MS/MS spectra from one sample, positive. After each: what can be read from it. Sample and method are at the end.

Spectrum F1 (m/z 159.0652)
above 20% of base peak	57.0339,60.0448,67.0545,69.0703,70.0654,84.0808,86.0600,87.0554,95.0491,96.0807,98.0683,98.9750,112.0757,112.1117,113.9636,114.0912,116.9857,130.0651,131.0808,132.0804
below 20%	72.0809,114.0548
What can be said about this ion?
Mass differences fit CH2O2 + H2O to 95.0491. Fragments with one fitting formula: 114.0548 C5H8NO2+, 96.0807 C6H10N+, 95.0491 C6H7O+, 87.0554 C3H7N2O+, 86.0600 C4H8NO+, 69.0703 C5H9+, 67.0545 C5H7+, 57.0339 C3H5O+. Retention time: 0.8 min.

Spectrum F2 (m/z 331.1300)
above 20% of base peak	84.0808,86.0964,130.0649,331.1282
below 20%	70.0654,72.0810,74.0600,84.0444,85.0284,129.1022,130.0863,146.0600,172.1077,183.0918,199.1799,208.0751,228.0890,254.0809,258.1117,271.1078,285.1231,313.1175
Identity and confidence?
Fragments with one fitting formula: 130.0863 C6H12NO2+, 130.0649 C9H8N+, 129.1022 C6H13N2O+, 86.0964 C5H12N+, 85.0284 C4H5O2+, 84.0808 C5H10N+, 84.0444 C4H6NO+, 72.0810 C4H10N+, 70.0654 C4H8N+. Possible markers: 130.0649 (indole methylene), 86.0964 (leucine or isoleucine immonium), 84.0808 (lysine or pipecolate immonium). Retention time: 0.8 min.

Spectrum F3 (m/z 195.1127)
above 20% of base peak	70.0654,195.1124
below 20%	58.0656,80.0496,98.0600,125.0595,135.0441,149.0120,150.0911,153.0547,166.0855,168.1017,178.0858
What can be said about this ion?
Tentatively O=C1C2CCCN2C(=O)C2CCCN12 or a related isomer (C10H14N2O2, [M+H]+). (p = 0.67). Retention time: 0.8 min.
Annotated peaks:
  58.0656 C3H8N+
  70.0654 C4H8N+
  80.0496 C5H6N+
  98.0600 C5H8NO+ loss of C5H7NO
  125.0595 C7H9O2+ loss of C3H6N2
  135.0441 C8H7O2+ loss of C2H8N2
  150.0911 C9H12NO+ loss of CH3NO
  166.0855 C9H12NO2+ loss of CH3N
  168.1017 C9H14NO2+ loss of HCN
  178.0858 C10H12NO2+ loss of NH3
  195.1124 precursor
Candidates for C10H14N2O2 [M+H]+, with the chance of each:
  O=C1C2CCCN2C(=O)C2CCCN12, p=0.67
  3,7-diazatricyclo[4.2.2.22,5]dodecane-4,8-dione, O=C1NC2CCC1C1CCC2C(=O)N1, p=0.04
  none of these, p=0.29

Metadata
Source given for the study: C57BL/6N
Mass spectrometer: Q Exactive
Sample metadata: latitude and longitude as deposited: 42.06 N, 87.67 W; extract: methanol-water (1:1); material: control food; method: C18 reverse phase, positive mode, Q Exactive; time: necropsy
Project: ONR Primary - Stool
Keywords: sleep, GNPS, ONR, Stool, Metabolomics
